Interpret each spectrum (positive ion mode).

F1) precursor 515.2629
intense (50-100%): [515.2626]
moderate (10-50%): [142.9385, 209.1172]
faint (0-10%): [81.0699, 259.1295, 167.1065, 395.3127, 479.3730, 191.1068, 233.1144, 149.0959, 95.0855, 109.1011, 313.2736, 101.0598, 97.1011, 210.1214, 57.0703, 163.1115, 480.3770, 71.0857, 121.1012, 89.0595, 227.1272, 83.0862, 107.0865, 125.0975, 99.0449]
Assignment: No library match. No confident formula. Low-mass fragments fit 109.1011 C8H13+, 107.0865 C8H11+, 99.0449 C5H7O2+, 97.1011 C7H13+, 95.0855 C7H11+, 89.0595 C4H9O2+, 83.0862 C6H11+, 81.0699 C6H9+, 71.0857 C5H11+, 57.0703 C4H9+. Retention time: 5.9 min.

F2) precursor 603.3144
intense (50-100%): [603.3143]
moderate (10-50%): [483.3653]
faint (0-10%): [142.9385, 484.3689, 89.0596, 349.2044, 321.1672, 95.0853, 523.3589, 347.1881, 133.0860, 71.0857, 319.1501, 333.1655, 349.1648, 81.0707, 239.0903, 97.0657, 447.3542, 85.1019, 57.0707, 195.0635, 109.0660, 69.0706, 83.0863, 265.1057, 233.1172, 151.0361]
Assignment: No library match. No confident formula. Precursor loses SO3 to 523.3589. Low-mass fragments fit 109.0660 C7H9O+, 97.0657 C6H9O+, 95.0853 C7H11+, 89.0596 C4H9O2+, 85.1019 C6H13+, 83.0863 C6H11+, 81.0707 C6H9+, 71.0857 C5H11+, 69.0706 C5H9+, 57.0707 C4H9+. Often a marker: 89.0596 (polyethylene glycol unit); isomers are possible. Retention time: 5.9 min.

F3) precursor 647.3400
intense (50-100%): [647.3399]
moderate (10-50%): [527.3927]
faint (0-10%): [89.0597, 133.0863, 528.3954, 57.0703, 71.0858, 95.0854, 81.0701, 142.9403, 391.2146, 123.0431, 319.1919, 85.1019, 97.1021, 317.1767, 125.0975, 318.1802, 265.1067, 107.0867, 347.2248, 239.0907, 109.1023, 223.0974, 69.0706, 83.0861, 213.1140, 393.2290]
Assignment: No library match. No confident formula. Low-mass fragments fit 109.1023 C8H13+, 107.0867 C8H11+, 97.1021 C7H13+, 95.0854 C7H11+, 89.0597 C4H9O2+, 85.1019 C6H13+, 83.0861 C6H11+, 81.0701 C6H9+, 71.0858 C5H11+, 69.0706 C5H9+, 57.0703 C4H9+. Often a marker: 89.0597 (polyethylene glycol unit); isomers are possible. Retention time: 5.9 min.

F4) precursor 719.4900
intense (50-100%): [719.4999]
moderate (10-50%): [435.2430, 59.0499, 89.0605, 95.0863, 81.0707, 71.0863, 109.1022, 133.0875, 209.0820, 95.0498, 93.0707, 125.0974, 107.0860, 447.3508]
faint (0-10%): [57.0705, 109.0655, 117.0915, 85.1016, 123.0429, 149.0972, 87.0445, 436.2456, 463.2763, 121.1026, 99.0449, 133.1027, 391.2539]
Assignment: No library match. No confident formula. Low-mass fragments fit 109.1022 C8H13+, 109.0655 C7H9O+, 107.0860 C8H11+, 99.0449 C5H7O2+, 95.0863 C7H11+, 93.0707 C7H9+, 89.0605 C4H9O2+, 87.0445 C4H7O2+, 85.1016 C6H13+, 81.0707 C6H9+, 71.0863 C5H11+, 59.0499 C3H7O+, 57.0705 C4H9+. Often a marker: 89.0605 (polyethylene glycol unit); isomers are possible. Retention time: 5.9 min.

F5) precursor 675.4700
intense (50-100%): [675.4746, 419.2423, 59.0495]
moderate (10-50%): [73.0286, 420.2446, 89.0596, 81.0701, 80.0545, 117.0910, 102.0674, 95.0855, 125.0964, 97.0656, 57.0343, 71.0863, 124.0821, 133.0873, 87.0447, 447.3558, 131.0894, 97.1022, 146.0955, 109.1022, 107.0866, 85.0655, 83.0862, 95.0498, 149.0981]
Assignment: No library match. No confident formula. Low-mass fragments fit 109.1022 C8H13+, 107.0866 C8H11+, 97.1022 C7H13+, 97.0656 C6H9O+, 95.0855 C7H11+, 89.0596 C4H9O2+, 87.0447 C4H7O2+, 85.0655 C5H9O+, 83.0862 C6H11+, 81.0701 C6H9+, 73.0286 C3H5O2+, 71.0863 C5H11+, 59.0495 C3H7O+, 57.0343 C3H5O+. Often a marker: 89.0596 (polyethylene glycol unit); isomers are possible. Retention time: 5.9 min.

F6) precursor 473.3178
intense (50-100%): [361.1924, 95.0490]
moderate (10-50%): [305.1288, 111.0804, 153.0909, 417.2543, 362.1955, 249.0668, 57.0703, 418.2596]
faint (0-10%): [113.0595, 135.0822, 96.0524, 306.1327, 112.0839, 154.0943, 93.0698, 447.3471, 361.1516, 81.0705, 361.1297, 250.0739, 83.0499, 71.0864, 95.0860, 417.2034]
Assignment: C29H46O3P+; most likely C29H45O3P as [M+H]+. No structure assigned. This scan alone may not settle the call. Retention time: 5.9 min.
Peak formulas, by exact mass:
  417.2543 C25H38O3P+ loss of C4H8
  361.1924 C21H30O3P+
  305.1288 C17H22O3P+
  249.0668 C13H14O3P+
  93.0698 C7H9+
  81.0705 C6H9+
  57.0703 C4H9+
Ranked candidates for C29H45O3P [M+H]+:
  CC(C)(C)c1ccc(OP(C)(=O)Oc2ccc(C(C)(C)C)cc2C(C)(C)C)c(C(C)(C)C)c1, p=0.22
  bis(2,4-ditert-butylphenyl) methyl phosphite, COP(Oc1ccc(C(C)(C)C)cc1C(C)(C)C)Oc1ccc(C(C)(C)C)cc1C(C)(C)C, p=0.12
  Cc1cc(C(C)(C)C)c(OP(O)Oc2ccc(C(C)(C)C)cc2C(C)(C)C)c(C(C)(C)C)c1, p=0.10
  not listed, p=0.56

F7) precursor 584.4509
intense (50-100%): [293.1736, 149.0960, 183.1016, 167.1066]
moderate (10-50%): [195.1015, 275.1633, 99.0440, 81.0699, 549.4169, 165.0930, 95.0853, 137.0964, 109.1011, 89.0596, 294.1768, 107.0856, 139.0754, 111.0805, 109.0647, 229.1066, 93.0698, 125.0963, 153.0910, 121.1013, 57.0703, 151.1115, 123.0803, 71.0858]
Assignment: Best ion formula, uncertain: C33H62NO7+. Retention time: 5.9 min.
Peak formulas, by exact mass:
  549.4169 C33H57O6+ loss of H2O + NH3
  293.1736 C17H25O4+
  275.1633 C17H23O3+
  229.1066 C11H17O5+
  195.1015 C11H15O3+
  183.1016 C10H15O3+
  167.1066 C10H15O2+
  153.0910 C9H13O2+
  151.1115 C10H15O+
  139.0754 C8H11O2+
  137.0964 C9H13O+
  111.0805 C7H11O+
  109.1011 C8H13+
  109.0647 C7H9O+
  107.0856 C8H11+
  99.0440 C5H7O2+
  95.0853 C7H11+
  93.0698 C7H9+
  81.0699 C6H9+
  71.0858 C5H11+
  57.0703 C4H9+

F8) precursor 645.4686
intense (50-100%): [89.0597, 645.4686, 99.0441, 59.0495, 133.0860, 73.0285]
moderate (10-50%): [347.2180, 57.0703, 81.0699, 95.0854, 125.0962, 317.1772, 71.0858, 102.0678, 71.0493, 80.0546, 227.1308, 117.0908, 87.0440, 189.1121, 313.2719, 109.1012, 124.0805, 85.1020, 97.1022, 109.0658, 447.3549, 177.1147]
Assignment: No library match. No confident formula. Low-mass fragments fit 109.1012 C8H13+, 109.0658 C7H9O+, 97.1022 C7H13+, 95.0854 C7H11+, 89.0597 C4H9O2+, 87.0440 C4H7O2+, 85.1020 C6H13+, 81.0699 C6H9+, 73.0285 C3H5O2+, 71.0858 C5H11+, 59.0495 C3H7O+, 57.0703 C4H9+. Often a marker: 89.0597 (polyethylene glycol unit); isomers are possible. Retention time: 5.9 min.

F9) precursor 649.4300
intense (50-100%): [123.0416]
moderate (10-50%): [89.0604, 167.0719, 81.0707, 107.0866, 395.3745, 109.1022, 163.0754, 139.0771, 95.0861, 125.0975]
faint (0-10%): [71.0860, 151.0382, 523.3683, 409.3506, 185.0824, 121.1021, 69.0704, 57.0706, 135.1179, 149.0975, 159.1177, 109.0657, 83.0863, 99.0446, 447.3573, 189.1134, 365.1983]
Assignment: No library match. No confident formula. Low-mass fragments fit 159.1177 C12H15+, 135.1179 C10H15+, 109.1022 C8H13+, 107.0866 C8H11+, 95.0861 C7H11+, 89.0604 C4H9O2+, 81.0707 C6H9+, 71.0860 C5H11+, 69.0704 C5H9+, 57.0706 C4H9+. Often a marker: 89.0604 (polyethylene glycol unit); isomers are possible. Retention time: 5.9 min.

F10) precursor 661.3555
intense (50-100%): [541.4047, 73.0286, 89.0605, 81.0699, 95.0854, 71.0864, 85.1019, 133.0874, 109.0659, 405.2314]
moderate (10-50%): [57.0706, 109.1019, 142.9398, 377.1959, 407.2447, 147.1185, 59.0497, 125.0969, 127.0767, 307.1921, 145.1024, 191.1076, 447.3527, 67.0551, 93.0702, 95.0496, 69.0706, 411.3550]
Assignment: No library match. No confident formula. Low-mass fragments fit 109.1019 C8H13+, 109.0659 C7H9O+, 95.0854 C7H11+, 93.0702 C7H9+, 89.0605 C4H9O2+, 85.1019 C6H13+, 81.0699 C6H9+, 73.0286 C3H5O2+, 71.0864 C5H11+, 69.0706 C5H9+, 67.0551 C5H7+, 59.0497 C3H7O+, 57.0706 C4H9+. Often a marker: 89.0605 (polyethylene glycol unit); isomers are possible. Retention time: 6.0 min.

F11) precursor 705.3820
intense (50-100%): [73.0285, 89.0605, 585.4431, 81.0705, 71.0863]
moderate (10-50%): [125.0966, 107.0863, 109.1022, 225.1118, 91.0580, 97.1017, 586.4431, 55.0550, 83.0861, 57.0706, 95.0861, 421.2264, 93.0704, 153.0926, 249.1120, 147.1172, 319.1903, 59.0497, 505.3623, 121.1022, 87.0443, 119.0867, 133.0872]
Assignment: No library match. No confident formula. Low-mass fragments fit 147.1172 C11H15+, 119.0867 C9H11+, 109.1022 C8H13+, 107.0863 C8H11+, 97.1017 C7H13+, 95.0861 C7H11+, 93.0704 C7H9+, 89.0605 C4H9O2+, 87.0443 C4H7O2+, 83.0861 C6H11+, 81.0705 C6H9+, 73.0285 C3H5O2+, 71.0863 C5H11+, 59.0497 C3H7O+, 57.0706 C4H9+, 55.0550 C4H7+. Often a marker: 89.0605 (polyethylene glycol unit); isomers are possible. Retention time: 6.0 min.

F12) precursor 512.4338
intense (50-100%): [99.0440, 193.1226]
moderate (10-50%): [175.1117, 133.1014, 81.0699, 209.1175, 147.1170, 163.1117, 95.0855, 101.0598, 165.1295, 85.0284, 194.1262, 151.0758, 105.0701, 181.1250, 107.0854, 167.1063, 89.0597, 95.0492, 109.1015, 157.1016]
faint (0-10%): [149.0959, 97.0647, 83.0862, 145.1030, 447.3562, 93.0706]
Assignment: Best ion formula, uncertain: C30H58NO5+. This scan alone may not settle the call. Retention time: 6.0 min.
Peak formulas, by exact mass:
  209.1175 C12H17O3+
  193.1226 C12H17O2+
  175.1117 C12H15O+
  167.1063 C10H15O2+
  163.1117 C11H15O+
  157.1016 C12H13+
  151.0758 C9H11O2+
  147.1170 C11H15+
  133.1014 C10H13+
  109.1015 C8H13+
  107.0854 C8H11+
  105.0701 C8H9+
  101.0598 C5H9O2+
  99.0440 C5H7O2+
  97.0647 C6H9O+
  95.0855 C7H11+
  95.0492 C6H7O+
  93.0706 C7H9+
  85.0284 C4H5O2+
  83.0862 C6H11+
  81.0699 C6H9+

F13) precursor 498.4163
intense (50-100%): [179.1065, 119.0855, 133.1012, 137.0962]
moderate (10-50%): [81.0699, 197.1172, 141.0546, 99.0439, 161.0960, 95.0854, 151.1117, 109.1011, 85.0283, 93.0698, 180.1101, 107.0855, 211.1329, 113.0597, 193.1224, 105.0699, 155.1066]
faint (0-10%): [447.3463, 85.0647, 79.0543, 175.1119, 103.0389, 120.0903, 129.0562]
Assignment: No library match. Formula candidates: C29H56NO5+ (97% of fragment height). Assuming C29H56NO5+: assigned ions: 211.1329 C12H19O3+, 197.1172 C11H17O3+, 193.1224 C12H17O2+, 179.1065 C11H15O2+, 175.1119 C12H15O+, 161.0960 C11H13O+, 155.1066 C9H15O2+, 151.1117 C10H15O+, 141.0546 C7H9O3+, 137.0962 C9H13O+, 133.1012 C10H13+, 119.0855 C9H11+, 113.0597 C6H9O2+, 109.1011 C8H13+, 107.0855 C8H11+, 105.0699 C8H9+, 103.0389 C4H7O3+, 99.0439 C5H7O2+, 95.0854 C7H11+, 93.0698 C7H9+, 85.0647 C5H9O+, 85.0283 C4H5O2+, 81.0699 C6H9+, 79.0543 C6H7+. Retention time: 6.0 min.

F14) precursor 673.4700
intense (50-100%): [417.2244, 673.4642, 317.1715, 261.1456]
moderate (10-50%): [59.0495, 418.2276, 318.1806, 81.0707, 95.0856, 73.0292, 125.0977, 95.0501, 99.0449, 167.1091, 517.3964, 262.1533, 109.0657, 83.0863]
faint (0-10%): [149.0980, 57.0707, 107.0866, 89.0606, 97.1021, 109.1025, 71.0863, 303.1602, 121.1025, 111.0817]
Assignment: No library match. No confident formula. Low-mass fragments fit 111.0817 C7H11O+, 109.0657 C7H9O+, 107.0866 C8H11+, 99.0449 C5H7O2+, 97.1021 C7H13+, 95.0856 C7H11+, 95.0501 C6H7O+, 89.0606 C4H9O2+, 83.0863 C6H11+, 81.0707 C6H9+, 73.0292 C3H5O2+, 71.0863 C5H11+, 59.0495 C3H7O+, 57.0707 C4H9+. Retention time: 6.0 min.

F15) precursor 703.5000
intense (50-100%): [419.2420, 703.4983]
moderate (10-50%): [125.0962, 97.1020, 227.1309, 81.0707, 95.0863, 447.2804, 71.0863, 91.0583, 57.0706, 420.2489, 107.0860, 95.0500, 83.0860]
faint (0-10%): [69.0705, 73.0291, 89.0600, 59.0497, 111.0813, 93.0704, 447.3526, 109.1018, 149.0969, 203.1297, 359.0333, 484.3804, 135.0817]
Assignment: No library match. Formula candidates: C37H72N2O8P+ (95% of fragment height). Low-mass fragments fit 111.0813 C7H11O+, 109.1018 C8H13+, 107.0860 C8H11+, 97.1020 C7H13+, 95.0863 C7H11+, 95.0500 C6H7O+, 93.0704 C7H9+, 89.0600 C4H9O2+, 83.0860 C6H11+, 81.0707 C6H9+, 73.0291 C3H5O2+, 71.0863 C5H11+, 69.0705 C5H9+, 59.0497 C3H7O+, 57.0706 C4H9+. Retention time: 6.0 min.

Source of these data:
Source: Homo sapiens
MS platform: Q Exactive
Preparation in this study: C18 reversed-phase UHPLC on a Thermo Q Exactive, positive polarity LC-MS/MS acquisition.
Material: feces
Method: C18 RP-UHPLC, positive mode, Q Exactive
Title: ONR HumanStudy
